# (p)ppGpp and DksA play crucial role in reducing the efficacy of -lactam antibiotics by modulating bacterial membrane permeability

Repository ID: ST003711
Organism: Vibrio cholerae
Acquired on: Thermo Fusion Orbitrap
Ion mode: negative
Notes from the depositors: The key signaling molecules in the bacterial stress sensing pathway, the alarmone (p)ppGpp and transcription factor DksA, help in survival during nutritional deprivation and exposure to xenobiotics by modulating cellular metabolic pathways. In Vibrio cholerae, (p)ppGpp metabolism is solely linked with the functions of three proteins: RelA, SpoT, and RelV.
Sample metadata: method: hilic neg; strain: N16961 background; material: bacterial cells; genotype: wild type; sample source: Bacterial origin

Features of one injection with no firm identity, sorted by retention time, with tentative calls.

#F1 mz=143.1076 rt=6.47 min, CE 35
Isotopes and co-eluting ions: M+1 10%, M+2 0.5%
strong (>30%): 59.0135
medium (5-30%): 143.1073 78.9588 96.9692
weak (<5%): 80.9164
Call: Likely formula C8H16O2 ([M-H]-, ion C8H15O2-). This scan alone may not settle the call. (p = 0.74).
Possible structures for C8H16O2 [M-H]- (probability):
- Hexyl acetate, CCCCCCOC(C)=O, p=0.16
- octanoate, CCCCCCCC(=O)O, p=0.09
- none of these, p=0.75
Annotated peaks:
- 59.0135 C2H3O2-
- 143.1073 precursor

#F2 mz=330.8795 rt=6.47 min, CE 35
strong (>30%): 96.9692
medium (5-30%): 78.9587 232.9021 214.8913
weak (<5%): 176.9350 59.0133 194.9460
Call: Likely inorganic or metal-containing ion. (p = 0.80)

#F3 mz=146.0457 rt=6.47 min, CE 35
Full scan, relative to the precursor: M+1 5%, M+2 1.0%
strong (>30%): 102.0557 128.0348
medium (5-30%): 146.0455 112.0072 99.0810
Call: Tentatively glutamic acid, NC(CCC(=O)O)C(=O)O or a related isomer (C5H9NO4, [M-H]-). Likely class: Carboxylic acids and derivatives. (p = 0.64).
Possible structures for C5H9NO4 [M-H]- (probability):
- glutamic acid, NC(CCC(=O)O)C(=O)O, p=0.32
- 3-Aminopentanedioic acid, NC(CC(=O)O)CC(=O)O, p=0.03
- none of these, p=0.65
Annotated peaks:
- 102.0557 C4H8NO2-
- 128.0348 C5H6NO3-
- 146.0455 precursor

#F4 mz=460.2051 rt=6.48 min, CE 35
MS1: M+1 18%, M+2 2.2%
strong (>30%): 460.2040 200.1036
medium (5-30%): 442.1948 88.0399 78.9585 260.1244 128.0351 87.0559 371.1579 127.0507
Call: Likely formula C18H31N5O9 ([M-H]-, ion C18H30N5O9-). Likely class: Carboxylic acids and derivatives. This scan alone may not settle the call. (p = 0.93).
Possible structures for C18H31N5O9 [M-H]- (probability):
- Ala-gamma-Glu-meso-Dap-Ala, CC(N)C(=O)NC(CCC(=O)NC(CCCC(N)C(=O)O)C(=O)NC(C)C(=O)O)C(=O)O, p=0.30
- none of these, p=0.70
Annotated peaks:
- 87.0559 C3H7N2O-
- 88.0399 C3H6NO2-
- 127.0507 C5H7N2O2-
- 128.0351 C5H6NO3-
- 200.1036 C8H14N3O3-
- 260.1244 C10H18N3O5-
- 460.2040 precursor

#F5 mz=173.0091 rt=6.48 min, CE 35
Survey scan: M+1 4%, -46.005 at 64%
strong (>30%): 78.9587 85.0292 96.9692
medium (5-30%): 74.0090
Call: The ion is C6H5O6-. Some main peaks are unassigned, so the spectrum may be mixed.

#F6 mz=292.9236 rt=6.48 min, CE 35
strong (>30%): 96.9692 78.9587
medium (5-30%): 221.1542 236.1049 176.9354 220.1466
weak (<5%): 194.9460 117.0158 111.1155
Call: Likely inorganic or metal-containing ion. This scan alone may not settle the call. (p = 0.78)

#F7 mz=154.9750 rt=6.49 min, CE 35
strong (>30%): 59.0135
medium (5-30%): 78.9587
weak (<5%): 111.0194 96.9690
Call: [M-H]- of C2H5O6P; best candidate, uncertain: 2-Phosphoglycolic Acid, O=C(O)COP(=O)(O)O. (p = 0.69) The spectrum may be mixed.
Possible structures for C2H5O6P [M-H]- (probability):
- 2-Phosphoglycolic Acid, O=C(O)COP(=O)(O)O, p=0.69
- none of these, p=0.31
Annotated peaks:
- 59.0135 C2H3O2-
- 78.9587 O3P-

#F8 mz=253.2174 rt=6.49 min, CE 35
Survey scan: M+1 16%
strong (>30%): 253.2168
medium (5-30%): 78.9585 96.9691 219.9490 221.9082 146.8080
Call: Tentative composition C16H29O2-.

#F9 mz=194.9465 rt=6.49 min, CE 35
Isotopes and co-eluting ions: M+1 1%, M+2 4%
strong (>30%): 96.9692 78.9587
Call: Likely inorganic or metal-containing ion. (p = 0.80)

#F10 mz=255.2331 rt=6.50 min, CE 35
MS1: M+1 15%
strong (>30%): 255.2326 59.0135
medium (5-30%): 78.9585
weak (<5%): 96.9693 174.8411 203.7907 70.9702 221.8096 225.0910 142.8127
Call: Likely formula C16H32O2 ([M-H]-, ion C16H31O2-). Likely class: Fatty Acyls. This scan alone may not settle the call. (p = 0.88).
Possible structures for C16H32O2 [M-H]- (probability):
- Palmitic acid, CCCCCCCCCCCCCCCC(=O)O, p=0.30
- Tetradecyl acetate, CCCCCCCCCCCCCCOC(C)=O, p=0.06
- none of these, p=0.64
Annotated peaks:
- 59.0135 C2H3O2-
- 255.2326 precursor

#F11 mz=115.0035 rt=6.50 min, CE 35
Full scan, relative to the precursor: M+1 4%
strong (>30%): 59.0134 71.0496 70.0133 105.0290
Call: The ion is C4H3O4-. This scan alone may not settle the call. Some main peaks are unassigned, so the spectrum may be mixed.

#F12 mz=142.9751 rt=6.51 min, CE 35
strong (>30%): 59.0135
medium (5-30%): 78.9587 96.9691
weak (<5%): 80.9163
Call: No formula scored well. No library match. The spectrum may be mixed.

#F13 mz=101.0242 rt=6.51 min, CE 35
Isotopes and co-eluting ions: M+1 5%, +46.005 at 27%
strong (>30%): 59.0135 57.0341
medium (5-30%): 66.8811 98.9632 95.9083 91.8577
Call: Tentative composition C4H5O3-. (p = 0.76).
Annotated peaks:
- 57.0341 C3H5O-
- 59.0135 C2H3O2-

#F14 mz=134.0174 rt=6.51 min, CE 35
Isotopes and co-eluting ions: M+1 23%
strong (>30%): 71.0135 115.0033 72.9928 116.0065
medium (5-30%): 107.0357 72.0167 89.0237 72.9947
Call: Likely formula C4H6O5 ([M-H]-, ion C4H5O5-). What was isolated is the M+1 isotope of that ion. (p = 0.74)

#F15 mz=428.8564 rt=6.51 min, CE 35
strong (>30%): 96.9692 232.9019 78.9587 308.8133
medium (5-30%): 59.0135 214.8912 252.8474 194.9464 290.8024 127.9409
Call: Likely inorganic or metal-containing ion. (p = 0.80)

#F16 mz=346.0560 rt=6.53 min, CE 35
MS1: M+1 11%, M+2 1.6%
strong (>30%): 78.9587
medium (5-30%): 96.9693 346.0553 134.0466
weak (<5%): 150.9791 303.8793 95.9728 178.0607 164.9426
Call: [M-H]- of C10H14N5O7P, probably adenosine 5'-monophosphate, Nc1ncnc2c1ncn2C1OC(COP(=O)(O)O)C(O)C1O. Likely class: Purine nucleotides. (p = 0.85).
Possible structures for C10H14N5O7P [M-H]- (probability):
- adenosine 5'-monophosphate, Nc1ncnc2c1ncn2C1OC(COP(=O)(O)O)C(O)C1O, p=0.85
- none of these, p=0.15
Annotated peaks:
- 78.9587 O3P- metaphosphate
- 96.9693 H2O4P- dihydrogen phosphate
- 134.0466 C5H4N5- deprotonated adenine
- 150.9791 C3H4O5P-
- 346.0553 precursor

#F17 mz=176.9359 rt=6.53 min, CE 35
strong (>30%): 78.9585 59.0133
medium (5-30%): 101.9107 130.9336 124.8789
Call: Likely inorganic or metal-containing ion. (p = 0.65)

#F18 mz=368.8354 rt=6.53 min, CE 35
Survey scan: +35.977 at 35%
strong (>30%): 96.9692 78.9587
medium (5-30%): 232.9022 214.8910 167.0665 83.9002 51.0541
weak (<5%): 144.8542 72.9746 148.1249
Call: Likely inorganic or metal-containing ion. (p = 0.80)

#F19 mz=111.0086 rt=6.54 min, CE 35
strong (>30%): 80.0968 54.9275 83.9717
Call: Tentative composition C5H3O3-. This scan alone may not settle the call. Some main peaks are unassigned, so the spectrum may be mixed. The spectrum may be mixed.

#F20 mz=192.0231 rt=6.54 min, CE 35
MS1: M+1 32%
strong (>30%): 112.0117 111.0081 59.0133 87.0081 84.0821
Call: The ion is C6H7O7-. What was isolated is the M+1 isotope of that ion. (p = 0.97)

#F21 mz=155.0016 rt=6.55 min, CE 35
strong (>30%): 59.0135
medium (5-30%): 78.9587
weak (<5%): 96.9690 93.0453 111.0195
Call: Candidate ion formulas, none certain: C3H7O5S-, score 0.51. The first would be C3H8O5S as [M-H]-. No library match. The spectrum may be mixed.

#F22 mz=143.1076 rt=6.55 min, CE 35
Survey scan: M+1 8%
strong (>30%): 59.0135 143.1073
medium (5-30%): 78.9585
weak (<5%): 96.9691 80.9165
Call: Likely formula C8H16O2 ([M-H]-, ion C8H15O2-). (p = 0.84).
Possible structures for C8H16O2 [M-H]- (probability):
- octanoate, CCCCCCCC(=O)O, p=0.09
- Hexyl acetate, CCCCCCOC(C)=O, p=0.06
- 3,3-dimethylhexanoic acid, CCCC(C)(C)CC(=O)O, p=0.03
- oct-4-ene-1,2-diol, CCCC=CCC(O)CO, p=0.03
- 3,5-dimethylhexanoic acid, CC(C)CC(C)CC(=O)O, p=0.03
- none of these, p=0.76
Annotated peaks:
- 59.0135 C2H3O2-
- 143.1073 precursor

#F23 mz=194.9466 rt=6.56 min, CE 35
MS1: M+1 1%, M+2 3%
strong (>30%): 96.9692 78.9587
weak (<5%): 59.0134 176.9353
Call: Likely salt cluster ion: C2H5O6PK-. (p = 0.93)

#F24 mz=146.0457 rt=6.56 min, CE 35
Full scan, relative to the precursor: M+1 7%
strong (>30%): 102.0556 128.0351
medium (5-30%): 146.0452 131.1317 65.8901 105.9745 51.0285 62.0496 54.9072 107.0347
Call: [M-H]- of C5H9NO4; best candidate, uncertain: glutamic acid, NC(CCC(=O)O)C(=O)O. Likely class: Carboxylic acids and derivatives. (p = 0.56).
Possible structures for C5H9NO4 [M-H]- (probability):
- glutamic acid, NC(CCC(=O)O)C(=O)O, p=0.56
- none of these, p=0.44
Annotated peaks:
- 102.0556 C4H8NO2-
- 107.0347 C3H7O4-
- 128.0351 C5H6NO3-
- 146.0452 precursor

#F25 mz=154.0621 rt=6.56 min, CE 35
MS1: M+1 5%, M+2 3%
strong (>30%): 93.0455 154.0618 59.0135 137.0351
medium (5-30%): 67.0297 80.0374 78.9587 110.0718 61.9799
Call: [M-H]- of C6H9N3O2, probably histidine, NC(Cc1c[nH]cn1)C(=O)O. Likely class: Carboxylic acids and derivatives. (p = 0.88).
Possible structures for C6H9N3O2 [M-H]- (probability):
- histidine, NC(Cc1c[nH]cn1)C(=O)O, p=0.88
- none of these, p=0.12
Annotated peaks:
- 59.0135 C2H3O2- acetate or sugar cross-ring ion
- 67.0297 C3H3N2-
- 80.0374 C4H4N2-•
- 93.0455 C5H5N2-
- 110.0718 C5H8N3-
- 137.0351 C6H5N2O2-
- 154.0618 precursor

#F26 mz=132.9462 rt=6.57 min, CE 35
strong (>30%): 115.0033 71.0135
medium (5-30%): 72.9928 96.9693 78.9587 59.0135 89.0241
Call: Likely inorganic or metal-containing ion. This scan alone may not settle the call. (p = 0.78) The spectrum may be mixed.

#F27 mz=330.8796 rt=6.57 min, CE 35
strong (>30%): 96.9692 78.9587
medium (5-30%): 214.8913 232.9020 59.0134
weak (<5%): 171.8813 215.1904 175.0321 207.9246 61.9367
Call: Likely inorganic or metal-containing ion. (p = 0.80)

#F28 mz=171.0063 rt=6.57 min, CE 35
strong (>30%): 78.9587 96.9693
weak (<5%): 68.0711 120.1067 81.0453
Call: Tentative composition C3H8O6P-. (p = 0.80) The spectrum may be mixed.
Annotated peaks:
- 78.9587 O3P-
- 96.9693 H2O4P-

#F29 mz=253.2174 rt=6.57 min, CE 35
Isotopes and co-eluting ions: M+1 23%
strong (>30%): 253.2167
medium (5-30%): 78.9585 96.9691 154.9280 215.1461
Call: Tentative composition C16H29O2-. This scan alone may not settle the call.

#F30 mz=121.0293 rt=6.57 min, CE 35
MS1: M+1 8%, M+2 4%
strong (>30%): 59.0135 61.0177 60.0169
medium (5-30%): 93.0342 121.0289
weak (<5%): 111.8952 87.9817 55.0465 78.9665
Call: Likely formula C7H6O2 ([M-H]-, ion C7H5O2-).

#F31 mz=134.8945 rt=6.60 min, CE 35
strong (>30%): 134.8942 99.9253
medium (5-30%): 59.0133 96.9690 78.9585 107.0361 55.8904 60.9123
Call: Likely inorganic or metal-containing ion. This scan alone may not settle the call. (p = 0.78) The spectrum may be mixed.

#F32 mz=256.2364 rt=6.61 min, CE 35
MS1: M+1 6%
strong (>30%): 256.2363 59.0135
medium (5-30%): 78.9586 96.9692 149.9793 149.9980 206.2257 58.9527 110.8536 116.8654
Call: The ion is C16H31O2-. What was isolated is the M+1 isotope of that ion.

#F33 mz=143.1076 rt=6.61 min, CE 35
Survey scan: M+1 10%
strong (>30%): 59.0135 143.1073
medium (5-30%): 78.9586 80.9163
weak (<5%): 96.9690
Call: Likely formula C8H16O2 ([M-H]-, ion C8H15O2-). (p = 0.84).
Possible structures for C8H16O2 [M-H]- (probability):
- octanoate, CCCCCCCC(=O)O, p=0.09
- Hexyl acetate, CCCCCCOC(C)=O, p=0.06
- 3,3-dimethylhexanoic acid, CCCC(C)(C)CC(=O)O, p=0.03
- oct-4-ene-1,2-diol, CCCC=CCC(O)CO, p=0.03
- 3,5-dimethylhexanoic acid, CC(C)CC(C)CC(=O)O, p=0.03
- none of these, p=0.76
Annotated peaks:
- 59.0135 C2H3O2-
- 143.1073 precursor

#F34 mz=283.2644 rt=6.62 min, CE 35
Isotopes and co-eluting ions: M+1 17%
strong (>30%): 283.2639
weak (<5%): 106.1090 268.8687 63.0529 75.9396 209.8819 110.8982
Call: Tentative composition C18H35O2-.
